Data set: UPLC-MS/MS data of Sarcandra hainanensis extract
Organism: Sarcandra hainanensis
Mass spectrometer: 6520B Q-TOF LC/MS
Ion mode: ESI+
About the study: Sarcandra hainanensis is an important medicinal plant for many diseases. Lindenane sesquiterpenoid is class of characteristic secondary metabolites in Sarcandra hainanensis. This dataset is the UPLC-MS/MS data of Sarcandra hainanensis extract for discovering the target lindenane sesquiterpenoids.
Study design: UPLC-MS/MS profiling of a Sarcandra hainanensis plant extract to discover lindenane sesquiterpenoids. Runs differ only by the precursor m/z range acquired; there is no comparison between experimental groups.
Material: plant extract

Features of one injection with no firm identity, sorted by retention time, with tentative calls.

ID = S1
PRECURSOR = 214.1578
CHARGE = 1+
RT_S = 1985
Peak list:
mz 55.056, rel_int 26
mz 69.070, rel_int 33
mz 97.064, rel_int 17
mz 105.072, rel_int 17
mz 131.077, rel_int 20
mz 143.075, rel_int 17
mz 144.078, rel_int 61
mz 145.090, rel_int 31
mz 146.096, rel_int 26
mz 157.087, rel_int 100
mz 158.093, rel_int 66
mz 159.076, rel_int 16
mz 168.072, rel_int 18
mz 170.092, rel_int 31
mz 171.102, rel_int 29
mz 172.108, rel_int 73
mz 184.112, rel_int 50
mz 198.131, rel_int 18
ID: Tentative composition C15H20N+. Some main peaks are unassigned, so the spectrum may be mixed.

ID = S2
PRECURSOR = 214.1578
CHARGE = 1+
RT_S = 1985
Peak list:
mz 55.055, rel_int 37, ann C4H7+
mz 67.054, rel_int 25, ann C5H7+
mz 91.054, rel_int 56, ann C7H7+
mz 115.052, rel_int 27, ann C9H7+ loss of C6H13N
mz 117.069, rel_int 50, ann C9H9+ loss of C6H11N
mz 128.061, rel_int 53
mz 131.070, rel_int 75
mz 141.065, rel_int 39
mz 142.079, rel_int 48
mz 143.073, rel_int 54
mz 144.081, rel_int 94, ann C10H10N+ loss of C5H10
mz 156.080, rel_int 72, ann C11H10N+ loss of C4H10
mz 157.087, rel_int 100
mz 158.092, rel_int 74
mz 170.095, rel_int 45, ann C12H12N+ loss of C3H8
mz 171.104, rel_int 69
mz 184.108, rel_int 42
mz 198.122, rel_int 33
ID: Tentative composition C15H20N+. A better scan would help confirm this.

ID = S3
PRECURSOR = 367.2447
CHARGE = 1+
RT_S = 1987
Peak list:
mz 55.017, rel_int 22, ann C3H3O+
mz 55.052, rel_int 23
mz 67.054, rel_int 50, ann C5H7+
mz 71.086, rel_int 33, ann C5H11+
mz 79.055, rel_int 39, ann C6H7+
mz 81.069, rel_int 50, ann C6H9+
mz 83.082, rel_int 22
mz 93.068, rel_int 65, ann C7H9+
mz 95.049, rel_int 32, ann C6H7O+
mz 95.084, rel_int 50, ann C7H11+
mz 107.082, rel_int 43
mz 119.083, rel_int 26
mz 133.097, rel_int 34
mz 135.110, rel_int 39
mz 137.063, rel_int 20
mz 149.132, rel_int 24, ann C11H17+
mz 159.115, rel_int 22, ann C12H15+
mz 367.249, rel_int 100, ann C21H35O5+ (precursor)
ID: Tentative composition C21H35O5+.

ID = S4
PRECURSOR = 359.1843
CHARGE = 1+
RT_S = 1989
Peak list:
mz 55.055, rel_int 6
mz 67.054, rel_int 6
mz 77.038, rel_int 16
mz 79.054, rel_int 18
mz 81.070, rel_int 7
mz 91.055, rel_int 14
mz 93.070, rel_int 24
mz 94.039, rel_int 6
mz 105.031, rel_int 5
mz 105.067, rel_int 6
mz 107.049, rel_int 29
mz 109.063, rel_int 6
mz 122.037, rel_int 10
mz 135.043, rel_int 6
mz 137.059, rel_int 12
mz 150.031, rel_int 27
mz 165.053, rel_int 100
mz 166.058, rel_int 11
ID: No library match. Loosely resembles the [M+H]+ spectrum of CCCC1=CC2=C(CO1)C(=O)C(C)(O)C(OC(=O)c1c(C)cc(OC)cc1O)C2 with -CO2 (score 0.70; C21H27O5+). Ranked ion formulas (unconfirmed): C21H27O5+ 0.80. Assuming C21H27O5+: fragment formulas: 165.053 C9H9O3+, 137.059 C8H9O2+, 135.043 C8H7O2+, 109.063 C7H9O+, 107.049 C7H7O+, 93.070 C7H9+, 91.055 C7H7+, 81.070 C6H9+, 79.054 C6H7+, 77.038 C6H5+, 67.054 C5H7+, 55.055 C4H7+.

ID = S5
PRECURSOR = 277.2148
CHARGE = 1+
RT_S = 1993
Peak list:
mz 55.055, rel_int 27, ann C4H7+
mz 67.055, rel_int 53, ann C5H7+
mz 69.069, rel_int 40, ann C5H9+
mz 79.055, rel_int 42, ann C6H7+
mz 81.069, rel_int 75, ann C6H9+
mz 91.054, rel_int 29, ann C7H7+
mz 93.070, rel_int 63, ann C7H9+
mz 95.049, rel_int 32, ann C6H7O+
mz 95.084, rel_int 52, ann C7H11+
mz 105.068, rel_int 35, ann C8H9+
mz 107.085, rel_int 50, ann C8H11+
mz 119.084, rel_int 38, ann C9H11+
mz 121.100, rel_int 34
mz 133.099, rel_int 32
mz 175.075, rel_int 100
mz 185.131, rel_int 85
mz 213.126, rel_int 33
mz 231.136, rel_int 40
ID: Composition C18H29O2+; not identified further. Likely class: Fatty Acyls.

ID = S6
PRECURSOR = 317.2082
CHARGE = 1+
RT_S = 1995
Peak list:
mz 67.055, rel_int 18, ann C5H7+
mz 79.053, rel_int 38, ann C6H7+
mz 81.069, rel_int 52, ann C6H9+
mz 91.055, rel_int 28
mz 93.070, rel_int 57, ann C7H9+
mz 95.086, rel_int 43, ann C7H11+
mz 105.068, rel_int 32, ann C8H9+
mz 107.084, rel_int 28, ann C8H11+
mz 109.099, rel_int 29, ann C8H13+
mz 119.086, rel_int 38, ann C9H11+
mz 121.099, rel_int 20
mz 131.085, rel_int 33
mz 133.097, rel_int 21
mz 147.121, rel_int 19
mz 149.094, rel_int 100, ann C10H13O+
mz 151.113, rel_int 20
mz 244.171, rel_int 34
mz 258.183, rel_int 58
ID: Tentative composition C20H29O3+. A better scan would help confirm this.
Structure candidates for C20H28O3 [M+H]+, most likely first: Cinerin i, CC=CCC1=C(C)C(OC(=O)C2C(C=C(C)C)C2(C)C)CC1=O 0.17; C=CC1(C)CC2CCC3C(C)(C(=O)O)CCCC3(C)C2=CC1=O 0.05; CCC=CC1=C(C)C(OC(=O)C2C(C=C(C)C)C2(C)C)CC1=O 0.03; none of these 0.75

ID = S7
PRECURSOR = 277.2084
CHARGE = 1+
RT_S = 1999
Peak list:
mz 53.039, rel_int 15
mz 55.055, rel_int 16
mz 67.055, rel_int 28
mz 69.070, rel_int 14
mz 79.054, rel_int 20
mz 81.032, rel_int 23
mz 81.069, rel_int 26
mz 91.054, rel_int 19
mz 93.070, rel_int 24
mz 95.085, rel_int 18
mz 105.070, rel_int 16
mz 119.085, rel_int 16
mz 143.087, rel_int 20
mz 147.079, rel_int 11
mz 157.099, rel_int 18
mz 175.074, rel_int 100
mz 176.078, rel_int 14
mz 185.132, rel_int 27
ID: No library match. No confident formula. By mass alone: 69.070 C5H9+, 67.055 C5H7+, 55.055 C4H7+, 53.039 C4H5+.

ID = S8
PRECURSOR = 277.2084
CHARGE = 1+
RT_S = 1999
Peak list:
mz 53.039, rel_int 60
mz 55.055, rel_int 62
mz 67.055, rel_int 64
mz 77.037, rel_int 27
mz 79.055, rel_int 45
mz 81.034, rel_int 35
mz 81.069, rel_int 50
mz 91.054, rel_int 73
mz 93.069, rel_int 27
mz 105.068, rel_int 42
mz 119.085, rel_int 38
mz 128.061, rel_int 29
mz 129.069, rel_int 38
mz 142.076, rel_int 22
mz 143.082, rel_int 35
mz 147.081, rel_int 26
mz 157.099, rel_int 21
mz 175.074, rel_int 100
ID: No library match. No confident formula. By mass alone: 67.055 C5H7+, 55.055 C4H7+, 53.039 C4H5+.

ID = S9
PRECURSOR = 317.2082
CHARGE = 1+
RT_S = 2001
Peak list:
mz 67.054, rel_int 6, ann C5H7+
mz 69.069, rel_int 4, ann C5H9+
mz 79.053, rel_int 5, ann C6H7+
mz 93.070, rel_int 8, ann C7H9+
mz 95.085, rel_int 8, ann C7H11+
mz 105.069, rel_int 13, ann C8H9+
mz 119.083, rel_int 4
mz 121.101, rel_int 9
mz 131.084, rel_int 8
mz 149.095, rel_int 100, ann C10H13O+
mz 150.098, rel_int 12
mz 151.109, rel_int 13, ann C10H15O+
mz 159.119, rel_int 5
mz 206.114, rel_int 6
mz 258.189, rel_int 5
mz 317.208, rel_int 50, ann C20H29O3+ (precursor)
ID: Ion C20H29O3+, likely [M+H]+ of C20H28O3; structure open.
Structure candidates for C20H28O3 [M+H]+, most likely first: Cinerin i, CC=CCC1=C(C)C(OC(=O)C2C(C=C(C)C)C2(C)C)CC1=O 0.40; CCC=CC1=C(C)C(OC(=O)C2C(C=C(C)C)C2(C)C)CC1=O 0.07; none of these 0.53

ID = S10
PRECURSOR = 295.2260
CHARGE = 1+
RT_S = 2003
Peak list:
mz 55.055, rel_int 50, ann C4H7+
mz 67.055, rel_int 74, ann C5H7+
mz 69.070, rel_int 79, ann C5H9+
mz 79.054, rel_int 51, ann C6H7+
mz 81.034, rel_int 81, ann C5H5O+
mz 81.070, rel_int 100, ann C6H9+
mz 83.049, rel_int 29, ann C5H7O+
mz 91.054, rel_int 29, ann C7H7+
mz 93.070, rel_int 71, ann C7H9+
mz 95.049, rel_int 80, ann C6H7O+
mz 95.084, rel_int 48, ann C7H11+
mz 105.069, rel_int 34, ann C8H9+
mz 107.085, rel_int 55, ann C8H11+
mz 109.101, rel_int 41, ann C8H13+
mz 121.100, rel_int 28
mz 133.101, rel_int 48
mz 151.111, rel_int 98, ann C10H15O+
mz 277.214, rel_int 39, ann C18H29O2+ loss of H2O
ID: Ion C18H31O3+, likely [M+H]+ of C18H30O3; structure open. Likely class: Fatty Acyls.

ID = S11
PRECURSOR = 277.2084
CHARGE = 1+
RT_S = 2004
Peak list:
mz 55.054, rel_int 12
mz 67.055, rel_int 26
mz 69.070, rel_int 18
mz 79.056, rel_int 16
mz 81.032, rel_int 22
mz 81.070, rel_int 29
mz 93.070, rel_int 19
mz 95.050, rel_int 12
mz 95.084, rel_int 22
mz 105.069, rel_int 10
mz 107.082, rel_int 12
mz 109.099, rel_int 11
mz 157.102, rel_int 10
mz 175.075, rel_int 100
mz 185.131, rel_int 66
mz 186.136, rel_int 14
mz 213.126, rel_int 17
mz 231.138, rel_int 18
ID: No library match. No confident formula. By mass alone: 69.070 C5H9+, 67.055 C5H7+, 55.054 C4H7+.

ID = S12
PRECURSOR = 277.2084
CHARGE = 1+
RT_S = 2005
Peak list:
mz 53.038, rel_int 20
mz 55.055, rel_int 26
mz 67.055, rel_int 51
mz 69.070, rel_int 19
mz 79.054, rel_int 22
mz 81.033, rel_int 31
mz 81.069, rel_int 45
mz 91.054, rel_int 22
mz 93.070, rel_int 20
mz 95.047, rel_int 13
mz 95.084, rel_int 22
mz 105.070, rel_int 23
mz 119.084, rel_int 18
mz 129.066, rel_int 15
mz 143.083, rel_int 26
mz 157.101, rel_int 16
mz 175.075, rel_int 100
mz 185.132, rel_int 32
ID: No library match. No confident formula. By mass alone: 69.070 C5H9+, 67.055 C5H7+, 55.055 C4H7+, 53.038 C4H5+.

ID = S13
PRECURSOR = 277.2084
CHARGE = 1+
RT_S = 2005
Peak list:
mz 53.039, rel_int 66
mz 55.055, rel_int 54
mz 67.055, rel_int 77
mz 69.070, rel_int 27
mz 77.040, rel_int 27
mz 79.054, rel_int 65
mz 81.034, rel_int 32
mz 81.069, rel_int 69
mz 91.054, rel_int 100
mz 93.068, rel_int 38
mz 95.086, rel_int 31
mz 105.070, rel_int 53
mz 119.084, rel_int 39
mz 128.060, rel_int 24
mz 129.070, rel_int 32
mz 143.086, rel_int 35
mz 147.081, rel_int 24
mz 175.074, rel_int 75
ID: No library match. No confident formula. By mass alone: 69.070 C5H9+, 67.055 C5H7+, 55.055 C4H7+, 53.039 C4H5+.

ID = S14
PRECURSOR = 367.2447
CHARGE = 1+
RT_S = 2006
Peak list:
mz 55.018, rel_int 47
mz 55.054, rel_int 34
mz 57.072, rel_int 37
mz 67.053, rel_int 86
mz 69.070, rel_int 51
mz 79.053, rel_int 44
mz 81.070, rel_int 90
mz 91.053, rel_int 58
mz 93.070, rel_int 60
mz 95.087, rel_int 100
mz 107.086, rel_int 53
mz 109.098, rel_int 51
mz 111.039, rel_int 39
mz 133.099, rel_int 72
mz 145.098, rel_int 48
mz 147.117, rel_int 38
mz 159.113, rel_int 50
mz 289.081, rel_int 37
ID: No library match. No confident formula. By mass alone: 107.086 C8H11+, 93.070 C7H9+, 81.070 C6H9+, 69.070 C5H9+, 55.054 C4H7+, 55.018 C3H3O+.

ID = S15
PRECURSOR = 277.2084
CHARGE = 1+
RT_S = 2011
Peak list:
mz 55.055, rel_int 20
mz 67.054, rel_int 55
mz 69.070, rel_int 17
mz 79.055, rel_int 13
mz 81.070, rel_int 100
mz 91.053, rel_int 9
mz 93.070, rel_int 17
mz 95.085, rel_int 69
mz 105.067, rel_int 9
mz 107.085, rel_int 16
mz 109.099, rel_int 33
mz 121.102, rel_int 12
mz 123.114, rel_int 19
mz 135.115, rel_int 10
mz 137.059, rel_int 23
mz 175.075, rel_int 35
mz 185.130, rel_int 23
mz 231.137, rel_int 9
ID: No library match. No confident formula. By mass alone: 69.070 C5H9+, 67.054 C5H7+, 55.055 C4H7+.

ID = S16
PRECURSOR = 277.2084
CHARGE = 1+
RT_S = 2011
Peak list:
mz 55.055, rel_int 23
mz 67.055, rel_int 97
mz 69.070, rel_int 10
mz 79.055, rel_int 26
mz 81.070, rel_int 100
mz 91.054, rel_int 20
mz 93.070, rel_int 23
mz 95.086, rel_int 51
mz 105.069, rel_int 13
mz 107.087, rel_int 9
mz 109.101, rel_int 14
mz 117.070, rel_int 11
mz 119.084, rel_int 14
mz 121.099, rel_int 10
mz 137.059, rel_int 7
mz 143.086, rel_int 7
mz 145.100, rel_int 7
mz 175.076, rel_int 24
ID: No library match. No confident formula. By mass alone: 69.070 C5H9+, 67.055 C5H7+, 55.055 C4H7+.

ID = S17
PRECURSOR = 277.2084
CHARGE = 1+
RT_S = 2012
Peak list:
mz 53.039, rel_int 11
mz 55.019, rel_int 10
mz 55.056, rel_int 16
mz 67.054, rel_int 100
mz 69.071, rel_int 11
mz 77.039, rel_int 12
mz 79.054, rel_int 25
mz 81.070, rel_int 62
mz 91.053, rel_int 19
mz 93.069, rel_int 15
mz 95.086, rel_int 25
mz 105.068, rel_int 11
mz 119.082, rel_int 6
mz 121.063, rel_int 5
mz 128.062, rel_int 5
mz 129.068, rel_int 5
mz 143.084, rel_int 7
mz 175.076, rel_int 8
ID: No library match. No confident formula. By mass alone: 77.039 C6H5+, 67.054 C5H7+, 53.039 C4H5+.

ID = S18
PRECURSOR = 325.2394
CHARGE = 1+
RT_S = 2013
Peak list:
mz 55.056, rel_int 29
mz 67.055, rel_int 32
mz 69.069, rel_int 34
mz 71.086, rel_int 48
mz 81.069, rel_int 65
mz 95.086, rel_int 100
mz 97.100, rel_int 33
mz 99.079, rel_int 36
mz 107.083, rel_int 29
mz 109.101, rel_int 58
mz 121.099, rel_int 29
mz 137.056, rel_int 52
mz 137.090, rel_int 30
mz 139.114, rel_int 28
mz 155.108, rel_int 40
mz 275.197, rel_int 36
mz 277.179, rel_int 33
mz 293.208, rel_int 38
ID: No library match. No confident formula. By mass alone: 109.101 C8H13+, 97.100 C7H13+, 95.086 C7H11+, 71.086 C5H11+, 69.069 C5H9+, 67.055 C5H7+.

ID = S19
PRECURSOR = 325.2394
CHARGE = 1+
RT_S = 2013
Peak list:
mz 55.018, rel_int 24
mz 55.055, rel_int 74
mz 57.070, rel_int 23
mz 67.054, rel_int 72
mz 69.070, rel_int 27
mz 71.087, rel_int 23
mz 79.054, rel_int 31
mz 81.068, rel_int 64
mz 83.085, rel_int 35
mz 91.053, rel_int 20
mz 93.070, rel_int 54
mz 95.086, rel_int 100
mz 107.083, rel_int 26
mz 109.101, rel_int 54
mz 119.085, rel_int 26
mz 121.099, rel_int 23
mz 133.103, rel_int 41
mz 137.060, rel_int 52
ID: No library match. No confident formula. By mass alone: 95.086 C7H11+, 93.070 C7H9+, 83.085 C6H11+, 71.087 C5H11+, 69.070 C5H9+, 67.054 C5H7+, 57.070 C4H9+, 55.055 C4H7+, 55.018 C3H3O+.

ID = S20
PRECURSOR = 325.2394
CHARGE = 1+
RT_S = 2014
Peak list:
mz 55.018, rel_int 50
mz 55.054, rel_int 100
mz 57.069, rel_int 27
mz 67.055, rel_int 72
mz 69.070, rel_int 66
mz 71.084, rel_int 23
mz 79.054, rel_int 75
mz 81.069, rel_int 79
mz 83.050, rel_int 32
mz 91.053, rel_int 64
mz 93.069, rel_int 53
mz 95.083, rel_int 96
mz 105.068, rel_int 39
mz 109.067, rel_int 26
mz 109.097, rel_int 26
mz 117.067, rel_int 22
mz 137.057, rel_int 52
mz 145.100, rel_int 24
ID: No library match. No confident formula. By mass alone: 79.054 C6H7+, 71.084 C5H11+, 69.070 C5H9+, 67.055 C5H7+, 57.069 C4H9+, 55.054 C4H7+, 55.018 C3H3O+.

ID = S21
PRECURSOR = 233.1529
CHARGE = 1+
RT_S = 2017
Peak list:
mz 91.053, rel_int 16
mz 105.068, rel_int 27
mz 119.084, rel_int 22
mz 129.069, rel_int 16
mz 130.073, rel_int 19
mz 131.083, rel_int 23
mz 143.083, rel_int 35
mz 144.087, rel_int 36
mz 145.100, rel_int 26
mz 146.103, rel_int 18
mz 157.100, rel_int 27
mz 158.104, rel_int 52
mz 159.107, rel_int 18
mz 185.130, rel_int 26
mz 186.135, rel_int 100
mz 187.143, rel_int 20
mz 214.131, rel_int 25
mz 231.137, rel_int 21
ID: Ion C15H21O2+, likely [M+H]+ of C15H20O2; structure open.

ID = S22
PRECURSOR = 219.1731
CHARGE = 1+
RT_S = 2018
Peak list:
mz 55.055, rel_int 47, ann C4H7+
mz 67.053, rel_int 38, ann C5H7+
mz 77.040, rel_int 47
mz 79.055, rel_int 54
mz 80.055, rel_int 13
mz 81.071, rel_int 23, ann C6H9+
mz 91.053, rel_int 100, ann C7H7+
mz 93.068, rel_int 27, ann C7H9+
mz 95.083, rel_int 15
mz 103.053, rel_int 15, ann C8H7+
mz 105.070, rel_int 56, ann C8H9+
mz 106.074, rel_int 13
mz 115.055, rel_int 16, ann C9H7+
mz 116.059, rel_int 13
mz 117.071, rel_int 30
mz 119.082, rel_int 30
mz 129.068, rel_int 24
mz 130.074, rel_int 19
ID: Ion C15H23O+, likely [M+H]+ of C15H22O; structure open.

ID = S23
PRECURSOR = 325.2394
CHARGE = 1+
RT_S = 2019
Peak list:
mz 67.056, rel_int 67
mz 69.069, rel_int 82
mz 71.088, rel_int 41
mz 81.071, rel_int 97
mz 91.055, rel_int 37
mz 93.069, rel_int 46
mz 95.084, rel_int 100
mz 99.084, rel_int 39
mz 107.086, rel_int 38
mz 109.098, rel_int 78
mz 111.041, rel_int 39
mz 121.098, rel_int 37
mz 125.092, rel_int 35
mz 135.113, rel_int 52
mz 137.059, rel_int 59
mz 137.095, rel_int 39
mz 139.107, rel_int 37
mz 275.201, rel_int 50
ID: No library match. No confident formula. By mass alone: 107.086 C8H11+, 69.069 C5H9+.

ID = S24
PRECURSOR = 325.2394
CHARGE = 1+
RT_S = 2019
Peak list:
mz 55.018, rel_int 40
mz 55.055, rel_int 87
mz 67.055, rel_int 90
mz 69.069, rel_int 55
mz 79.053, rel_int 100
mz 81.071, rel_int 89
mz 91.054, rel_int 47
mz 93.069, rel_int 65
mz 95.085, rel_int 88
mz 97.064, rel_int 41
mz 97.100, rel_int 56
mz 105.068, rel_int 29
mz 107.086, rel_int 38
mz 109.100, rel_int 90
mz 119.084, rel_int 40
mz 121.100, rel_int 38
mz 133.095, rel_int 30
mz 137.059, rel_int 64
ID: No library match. No confident formula. By mass alone: 107.086 C8H11+, 97.100 C7H13+, 93.069 C7H9+, 69.069 C5H9+, 67.055 C5H7+, 55.055 C4H7+, 55.018 C3H3O+.

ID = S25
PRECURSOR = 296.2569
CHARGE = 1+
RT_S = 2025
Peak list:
mz 55.055, rel_int 18, ann C4H7+
mz 57.070, rel_int 8, ann C4H9+
mz 67.055, rel_int 100, ann C5H7+
mz 68.058, rel_int 4
mz 69.069, rel_int 15, ann C5H9+
mz 79.054, rel_int 11, ann C6H7+
mz 81.032, rel_int 6, ann C5H5O+
mz 81.070, rel_int 74, ann C6H9+
mz 83.085, rel_int 6, ann C6H11+
mz 91.052, rel_int 6, ann C7H7+
mz 93.069, rel_int 17, ann C7H9+
mz 95.085, rel_int 54, ann C7H11+
mz 105.069, rel_int 8, ann C8H9+
mz 107.085, rel_int 12, ann C8H11+
mz 109.099, rel_int 17, ann C8H13+
mz 121.099, rel_int 5
mz 131.083, rel_int 5
mz 145.099, rel_int 5
ID: Composition C18H34NO2+; not identified further. A better scan would help confirm this.
